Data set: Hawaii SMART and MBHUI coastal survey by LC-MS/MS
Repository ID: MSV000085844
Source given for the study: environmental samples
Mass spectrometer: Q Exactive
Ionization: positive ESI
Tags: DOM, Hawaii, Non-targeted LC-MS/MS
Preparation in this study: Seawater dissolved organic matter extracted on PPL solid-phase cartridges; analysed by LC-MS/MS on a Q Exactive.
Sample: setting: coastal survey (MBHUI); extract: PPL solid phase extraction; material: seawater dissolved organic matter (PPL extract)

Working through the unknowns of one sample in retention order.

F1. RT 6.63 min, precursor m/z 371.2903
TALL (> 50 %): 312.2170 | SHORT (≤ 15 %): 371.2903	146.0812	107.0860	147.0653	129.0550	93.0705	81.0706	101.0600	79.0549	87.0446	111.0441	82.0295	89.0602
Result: Ion formula probably C20H39N2O4+.
Peak assignments: 79.0549: C6H7+ | 81.0706: C6H9+ | 82.0295: C4H4NO+ | 87.0446: C4H7O2+ | 93.0705: C7H9+ | 101.0600: C5H9O2+ | 107.0860: C8H11+ | 111.0441: C6H7O2+ | 129.0550: C6H9O3+ | 146.0812: C6H12NO3+ | 147.0653: C6H11O4+ | 312.2170: C17H30NO4+ loss of C3H9N | 371.2903: C20H39N2O4+ (precursor)

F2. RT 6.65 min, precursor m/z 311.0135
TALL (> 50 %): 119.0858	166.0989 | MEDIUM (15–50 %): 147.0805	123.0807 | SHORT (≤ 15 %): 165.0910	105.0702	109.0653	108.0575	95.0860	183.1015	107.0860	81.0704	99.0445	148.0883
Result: Small ions: 109.0653 C7H9O+, 107.0860 C8H11+, 105.0702 C8H9+, 95.0860 C7H11+.

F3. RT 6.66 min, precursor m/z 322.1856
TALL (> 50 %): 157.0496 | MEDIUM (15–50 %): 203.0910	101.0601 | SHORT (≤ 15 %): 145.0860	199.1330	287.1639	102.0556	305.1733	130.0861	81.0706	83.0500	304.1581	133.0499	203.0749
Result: C14H28NO7+; most likely C14H24O7 as [M+NH4]+. No structure assigned.
Peak assignments: 81.0706: C6H9+ | 83.0500: C5H7O+ | 101.0601: C5H9O2+ | 133.0499: C5H9O4+ loss of C9H19NO3 | 145.0860: C7H13O3+ loss of C7H15NO4 | 157.0496: C7H9O4+ loss of C7H19NO3 | 199.1330: C11H19O3+ loss of C3H9NO4

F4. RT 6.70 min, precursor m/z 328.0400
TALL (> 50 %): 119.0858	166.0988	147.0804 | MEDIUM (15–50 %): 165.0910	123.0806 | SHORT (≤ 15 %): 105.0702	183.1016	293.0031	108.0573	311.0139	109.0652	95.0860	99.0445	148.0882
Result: Small ions: 123.0806 C8H11O+, 119.0858 C9H11+, 105.0702 C8H9+. Ranked ion formulas (unconfirmed): C14H15ClNO4S+ 0.08.

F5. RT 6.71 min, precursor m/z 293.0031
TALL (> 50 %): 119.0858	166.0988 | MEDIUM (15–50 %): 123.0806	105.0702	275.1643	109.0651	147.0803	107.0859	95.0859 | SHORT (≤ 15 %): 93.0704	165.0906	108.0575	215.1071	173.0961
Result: Unknown.

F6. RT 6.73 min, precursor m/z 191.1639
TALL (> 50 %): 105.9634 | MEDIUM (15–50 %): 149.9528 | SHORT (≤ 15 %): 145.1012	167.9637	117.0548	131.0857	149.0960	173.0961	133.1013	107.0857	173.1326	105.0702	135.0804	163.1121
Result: Ion formula probably C10H23O3+. The call may need more than this one scan. Much of the strong signal is not assigned to this ion.

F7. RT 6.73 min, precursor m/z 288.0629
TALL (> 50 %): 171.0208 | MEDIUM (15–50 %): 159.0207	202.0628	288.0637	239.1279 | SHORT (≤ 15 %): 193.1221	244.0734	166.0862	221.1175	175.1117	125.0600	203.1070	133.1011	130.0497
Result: Precursor loses CO2 to 244.0734, C3H2O3 to 202.0628, C5H7NO3 to 159.0207. Ranked ion formulas (unconfirmed): C11H15NO6P+ 0.85. Top candidate: [M+H]+ of C11H14NO6P. If C11H15NO6P+: peaks explained: 244.0734 C10H15NO4P+, 202.0628 C8H13NO3P+, 171.0208 C7H8O3P+, 166.0862 C9H12NO2+, 159.0207 C6H8O3P+, 133.1011 C10H13+, 130.0497 C5H8NO3+, 125.0600 C7H9O2+.

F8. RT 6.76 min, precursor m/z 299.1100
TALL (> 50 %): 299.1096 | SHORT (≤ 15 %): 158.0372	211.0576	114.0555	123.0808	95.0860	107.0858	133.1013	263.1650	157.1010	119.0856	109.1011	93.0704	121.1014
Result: Likely Triethyl citrate, CCOC(=O)CC(O)(CC(=O)OCC)C(=O)OCC or a close isomer (C12H20O7, [M+Na]+).
Peak assignments: 93.0704: C7H9+ | 95.0860: C7H11+ | 107.0858: C8H11+ loss of C4H9NaO7 | 109.1011: C8H13+ loss of C4H7NaO7 | 119.0856: C9H11+ loss of C3H9NaO7 | 123.0808: C8H11O+ loss of C4H9NaO6 | 133.1013: C10H13+ loss of C2H7NaO7 | 157.1010: C12H13+ loss of H7NaO7 | 158.0372: C10H6O2+• | 211.0576: C8H12NaO5+ loss of C4H8O2 | 299.1096: C12H20NaO7+ (precursor)
Structure candidates for C12H20O7 [M+Na]+, most likely first: Triethyl citrate, CCOC(=O)CC(O)(CC(=O)OCC)C(=O)OCC (0.35) | not listed (0.65)

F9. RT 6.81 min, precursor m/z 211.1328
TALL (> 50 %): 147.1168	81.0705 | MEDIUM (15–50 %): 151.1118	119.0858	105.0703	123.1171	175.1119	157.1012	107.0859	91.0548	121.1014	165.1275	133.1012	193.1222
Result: A weak lead: FA 12:2;O2, C12H20O4, [M+H-H2O]+.
Peak assignments: 81.0705: C6H9+ loss of C6H10O3 | 91.0548: C7H7+ loss of C5H12O3 | 105.0703: C8H9+ loss of C4H10O3 | 107.0859: C8H11+ loss of C4H8O3 | 119.0858: C9H11+ loss of C3H8O3 | 123.1171: C9H15+ loss of C3H4O3 | 133.1012: C10H13+ loss of C2H6O3 | 147.1168: C11H15+ loss of CH2O2 + H2O | 151.1118: C10H15O+ loss of C2H4O2 | 157.1012: C12H13+ loss of 3 H2O | 165.1275: C11H17O+ loss of CH2O2 | 175.1119: C12H15O+ loss of 2 H2O | 193.1222: C12H17O2+ loss of H2O

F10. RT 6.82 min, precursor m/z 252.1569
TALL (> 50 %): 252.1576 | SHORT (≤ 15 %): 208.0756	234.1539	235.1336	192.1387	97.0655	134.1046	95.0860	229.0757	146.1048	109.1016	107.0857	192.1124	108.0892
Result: Ion formula C12H23NNaO3+; adduct and structure open. Another ion of the same compound would help confirm this.

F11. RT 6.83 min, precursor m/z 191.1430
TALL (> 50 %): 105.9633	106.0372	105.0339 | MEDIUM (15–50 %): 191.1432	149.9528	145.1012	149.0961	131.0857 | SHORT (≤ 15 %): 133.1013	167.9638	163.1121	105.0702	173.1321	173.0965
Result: Ion formula probably C13H19O+.

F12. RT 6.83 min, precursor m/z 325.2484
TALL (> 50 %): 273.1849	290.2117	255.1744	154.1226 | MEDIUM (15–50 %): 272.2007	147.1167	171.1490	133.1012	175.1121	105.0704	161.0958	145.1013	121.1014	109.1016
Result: Ion formula probably C18H33N2O3+. The call may need more than this one scan.
Peak assignments: 105.0704: C8H9+ | 109.1016: C8H13+ | 133.1012: C10H13+ loss of C8H20N2O3 | 145.1013: C11H13+ loss of C7H20N2O3 | 147.1167: C11H15+ loss of C7H18N2O3 | 154.1226: C9H16NO+ loss of C9H17NO2 | 161.0958: C11H13O+ loss of C7H20N2O2 | 171.1490: C9H19N2O+ loss of C9H14O2 | 175.1121: C12H15O+ loss of C6H18N2O2 | 272.2007: C18H26NO+ loss of 2 H2O + NH3 | 290.2117: C18H28NO2+ loss of H2O + NH3

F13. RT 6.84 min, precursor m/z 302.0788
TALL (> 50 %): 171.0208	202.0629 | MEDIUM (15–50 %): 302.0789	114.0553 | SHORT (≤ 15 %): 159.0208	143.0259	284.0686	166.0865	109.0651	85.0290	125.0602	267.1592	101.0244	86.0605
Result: Ion formula probably C13H17ClNO5+.
Peak assignments: 85.0290: C4H5O2+ | 109.0651: C7H9O+ loss of C6H8ClNO4 | 114.0553: C5H8NO2+ loss of C8H9ClO3 | 125.0602: C7H9O2+ loss of C6H8ClNO3 | 143.0259: C7H8ClO+ loss of C6H9NO4 | 159.0208: C7H8ClO2+ loss of C6H9NO3 | 166.0865: C9H12NO2+ loss of C4H5ClO3 | 171.0208: C8H8ClO2+ loss of C5H9NO3 | 202.0629: C9H13ClNO2+ loss of C4H4O3 | 284.0686: C13H15ClNO4+ loss of H2O | 302.0789: C13H17ClNO5+ (precursor)

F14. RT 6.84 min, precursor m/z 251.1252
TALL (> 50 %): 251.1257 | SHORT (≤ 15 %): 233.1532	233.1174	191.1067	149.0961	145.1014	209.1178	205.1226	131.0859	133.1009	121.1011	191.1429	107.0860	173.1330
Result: C12H20NaO4+; most likely C12H20O4 as [M+Na]+. No structure assigned.
Peak assignments: 107.0860: C8H11+ loss of C4H9NaO4 | 131.0859: C10H11+ loss of C2H9NaO4 | 133.1009: C10H13+ loss of C2H7NaO4 | 145.1014: C11H13+ loss of CH7NaO4 | 149.0961: C10H13O+ loss of C2H7NaO3 | 191.1067: C12H15O2+ loss of H5NaO2 | 209.1178: C12H17O3+ loss of H3NaO | 251.1257: C12H20NaO4+ (precursor)

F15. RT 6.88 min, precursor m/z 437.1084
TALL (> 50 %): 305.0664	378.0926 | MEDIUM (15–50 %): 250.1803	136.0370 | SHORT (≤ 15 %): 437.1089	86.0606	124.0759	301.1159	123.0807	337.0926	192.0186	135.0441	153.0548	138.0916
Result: Precursor loses C5H8O4 to 305.0664. Small ions: 124.0759 C7H10NO+, 123.0807 C8H11O+, 86.0606 C4H8NO+.

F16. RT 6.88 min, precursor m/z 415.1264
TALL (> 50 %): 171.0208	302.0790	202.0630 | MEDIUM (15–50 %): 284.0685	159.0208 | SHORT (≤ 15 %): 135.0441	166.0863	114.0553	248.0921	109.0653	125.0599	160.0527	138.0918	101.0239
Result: Small ions: 125.0599 C7H9O2+, 114.0553 C5H8NO2+, 109.0653 C7H9O+. Ranked ion formulas (unconfirmed): C18H24ClN2O7+ 0.15.

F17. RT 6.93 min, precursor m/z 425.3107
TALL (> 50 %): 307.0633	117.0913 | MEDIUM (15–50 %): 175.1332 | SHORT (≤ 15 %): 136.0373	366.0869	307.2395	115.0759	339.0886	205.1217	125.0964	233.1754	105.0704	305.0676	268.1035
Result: Ion formula C21H45O8+; adduct and structure open. Class: Organooxygen compounds.
Peak assignments: 105.0704: C8H9+ | 115.0759: C6H11O2+ | 117.0913: C6H13O2+ | 125.0964: C8H13O+ | 175.1332: C9H19O3+ | 233.1754: C12H25O4+ loss of C9H20O4

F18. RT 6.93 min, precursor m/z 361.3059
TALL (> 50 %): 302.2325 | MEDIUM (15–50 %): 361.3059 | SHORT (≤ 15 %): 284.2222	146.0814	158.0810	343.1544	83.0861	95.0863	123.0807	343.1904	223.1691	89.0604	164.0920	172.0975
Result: Precursor loses C3H9N to 302.2325. Ranked ion formulas (unconfirmed): C19H41N2O4+ 0.61. If C19H41N2O4+: main product ions: 302.2325 C16H32NO4+, 284.2222 C16H30NO3+, 158.0810 C7H12NO3+, 146.0814 C6H12NO3+.

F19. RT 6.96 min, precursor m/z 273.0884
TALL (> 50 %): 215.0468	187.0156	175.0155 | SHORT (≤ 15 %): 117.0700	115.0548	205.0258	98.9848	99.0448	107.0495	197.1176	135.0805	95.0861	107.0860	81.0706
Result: Ion formula probably C12H18O5P+.
Peak assignments: 81.0706: C6H9+ loss of C6H9O5P | 95.0861: C7H11+ loss of C5H7O5P | 98.9848: H4O4P+ loss of C12H14O | 99.0448: C5H7O2+ loss of C7H11O3P | 107.0495: C7H7O+ loss of C5H11O4P | 107.0860: C8H11+ loss of C4H7O5P | 115.0548: C9H7+ loss of C3H11O5P | 117.0700: C9H9+ loss of C3H9O5P | 135.0805: C9H11O+ loss of C3H7O4P | 175.0155: C6H8O4P+ loss of C6H10O | 187.0156: C7H8O4P+ loss of C5H10O | 205.0258: C7H10O5P+ loss of C5H8 | 215.0468: C9H12O4P+ loss of C3H6O

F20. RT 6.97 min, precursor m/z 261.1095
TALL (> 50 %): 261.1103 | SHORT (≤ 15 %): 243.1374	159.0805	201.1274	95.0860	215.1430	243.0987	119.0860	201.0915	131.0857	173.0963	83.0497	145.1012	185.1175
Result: C13H18NaO4+; most likely C13H18O4 as [M+Na]+. No structure assigned.
Peak assignments: 83.0497: C5H7O+ loss of C8H11NaO3 | 95.0860: C7H11+ loss of C6H7NaO4 | 119.0860: C9H11+ loss of C4H7NaO4 | 131.0857: C10H11+ loss of C3H7NaO4 | 145.1012: C11H13+ loss of C2H5NaO4 | 159.0805: C11H11O+ loss of C2H7NaO3 | 173.0963: C12H13O+ loss of CH5NaO3 | 185.1175: C10H17O3+ loss of C3HNaO | 201.0915: C13H13O2+ loss of H5NaO2 | 261.1103: C13H18NaO4+ (precursor)

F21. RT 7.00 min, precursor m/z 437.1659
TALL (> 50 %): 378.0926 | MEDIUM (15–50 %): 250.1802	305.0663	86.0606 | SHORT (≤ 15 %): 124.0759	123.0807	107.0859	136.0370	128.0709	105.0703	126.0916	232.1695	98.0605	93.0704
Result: Small ions: 124.0759 C7H10NO+, 123.0807 C8H11O+, 86.0606 C4H8NO+.

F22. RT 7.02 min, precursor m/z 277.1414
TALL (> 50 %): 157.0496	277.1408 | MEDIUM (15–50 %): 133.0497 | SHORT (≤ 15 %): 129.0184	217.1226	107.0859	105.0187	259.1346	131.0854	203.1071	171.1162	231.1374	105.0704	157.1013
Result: C14H22NaO4+; most likely C14H22O4 as [M+Na]+. No structure assigned.
Peak assignments: 105.0187: C3H5O4+ loss of C11H17Na | 105.0704: C8H9+ loss of C6H13NaO4 | 107.0859: C8H11+ loss of C6H11NaO4 | 129.0184: C5H5O4+ loss of C9H17Na | 131.0854: C10H11+ loss of C4H11NaO4 | 133.0497: C5H9O4+ loss of C9H13Na | 157.0496: C7H9O4+ loss of C7H13Na | 157.1013: C12H13+ loss of C2H9NaO4 | 203.1071: C13H15O2+ loss of CH7NaO2 | 217.1226: C14H17O2+ loss of H5NaO2 | 277.1408: C14H22NaO4+ (precursor)

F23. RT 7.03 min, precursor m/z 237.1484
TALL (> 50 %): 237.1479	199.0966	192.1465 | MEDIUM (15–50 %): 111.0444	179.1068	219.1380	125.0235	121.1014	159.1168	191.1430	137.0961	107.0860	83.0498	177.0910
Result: Ion formula C14H21O3+; adduct and structure open.
Peak assignments: 83.0498: C5H7O+ loss of C9H14O2 | 107.0860: C8H11+ loss of C6H10O3 | 111.0444: C6H7O2+ loss of C8H14O | 125.0235: C6H5O3+ loss of C8H16 | 137.0961: C9H13O+ loss of C5H8O2 | 159.1168: C12H15+ loss of C2H6O3 | 177.0910: C11H13O2+ loss of C3H8O | 179.1068: C11H15O2+ loss of C3H6O | 191.1430: C13H19O+ loss of CH2O2 | 219.1380: C14H19O2+ loss of H2O | 237.1479: C14H21O3+ (precursor)

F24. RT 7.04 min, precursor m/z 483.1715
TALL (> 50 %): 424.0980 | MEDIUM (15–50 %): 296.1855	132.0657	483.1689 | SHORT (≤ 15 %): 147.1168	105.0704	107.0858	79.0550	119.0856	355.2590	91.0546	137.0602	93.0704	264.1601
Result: Small ions: 147.1168 C11H15+, 132.0657 C5H10NO3+, 105.0704 C8H9+. Ranked ion formulas (unconfirmed): C22H32N2O6PS+ 0.09; C23H32ClN2O5S+ 0.08.

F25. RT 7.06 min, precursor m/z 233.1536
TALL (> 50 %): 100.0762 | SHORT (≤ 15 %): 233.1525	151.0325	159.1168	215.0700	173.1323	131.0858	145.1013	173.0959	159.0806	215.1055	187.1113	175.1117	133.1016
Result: Ion formula C15H21O2+; adduct and structure open. Another ion of the same compound would help confirm this. Much of the strong signal is not assigned to this ion.

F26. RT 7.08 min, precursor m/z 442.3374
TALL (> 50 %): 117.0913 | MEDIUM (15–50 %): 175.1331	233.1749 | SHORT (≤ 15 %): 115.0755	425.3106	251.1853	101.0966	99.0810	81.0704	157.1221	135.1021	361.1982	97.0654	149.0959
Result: [M+NH4]+ of C21H44O8, probably PPG (7), CC(O)COC(C)COC(C)COC(C)COC(C)COC(C)COC(C)CO.
Peak assignments: 115.0755: C6H11O2+ | 117.0913: C6H13O2+ | 175.1331: C9H19O3+ | 233.1749: C12H25O4+ | 251.1853: C12H27O5+ loss of C9H21NO3 | 425.3106: C21H45O8+ loss of NH3
Structure candidates for C21H44O8 [M+NH4]+, most likely first: PPG (7), CC(O)COC(C)COC(C)COC(C)COC(C)COC(C)COC(C)CO (0.76) | CC(O)COCC(C)OCC(C)OCC(C)OCC(C)OCC(C)OCC(C)O (0.04) | not listed (0.20)

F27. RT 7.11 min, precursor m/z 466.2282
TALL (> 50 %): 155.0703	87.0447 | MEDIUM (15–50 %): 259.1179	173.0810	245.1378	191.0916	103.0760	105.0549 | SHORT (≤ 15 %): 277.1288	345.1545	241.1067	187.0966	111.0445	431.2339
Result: [M+NH4]+ of C20H32O11, probably CC(O)CC(=O)OC(C)CC(=O)OC(C)CC(=O)OC(C)CC(=O)OC(C)CC(=O)O. Class: Carboxylic acids and derivatives.
Peak assignments: 87.0447: C4H7O2+ | 103.0760: C5H11O2+ | 105.0549: C4H9O3+ | 111.0445: C6H7O2+ | 155.0703: C8H11O3+ | 173.0810: C8H13O4+ | 187.0966: C9H15O4+ | 191.0916: C8H15O5+ | 259.1179: C12H19O6+ | 277.1288: C12H21O7+ loss of C8H15NO4 | 345.1545: C16H25O8+ loss of C4H11NO3
Structure candidates for C20H32O11 [M+NH4]+, most likely first: CC(O)CC(=O)OC(C)CC(=O)OC(C)CC(=O)OC(C)CC(=O)OC(C)CC(=O)O (0.72) | not listed (0.28)

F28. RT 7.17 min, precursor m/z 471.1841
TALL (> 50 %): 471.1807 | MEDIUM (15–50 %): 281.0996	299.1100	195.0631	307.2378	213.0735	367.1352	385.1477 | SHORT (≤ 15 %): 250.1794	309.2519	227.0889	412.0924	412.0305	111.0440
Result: Small ions: 111.0440 C6H7O2+.

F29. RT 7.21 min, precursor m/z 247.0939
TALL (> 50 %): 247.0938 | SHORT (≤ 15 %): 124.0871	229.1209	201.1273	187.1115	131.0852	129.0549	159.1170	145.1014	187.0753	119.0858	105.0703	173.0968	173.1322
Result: C12H16NaO4+; most likely C12H16O4 as [M+Na]+. No structure assigned.
Peak assignments: 105.0703: C8H9+ loss of C4H7NaO4 | 119.0858: C9H11+ loss of C3H5NaO4 | 129.0549: C6H9O3+ loss of C6H7NaO | 131.0852: C10H11+ loss of C2H5NaO4 | 145.1014: C11H13+ loss of CH3NaO4 | 173.0968: C12H13O+ loss of H3NaO3 | 187.0753: C12H11O2+ loss of H5NaO2 | 247.0938: C12H16NaO4+ (precursor)
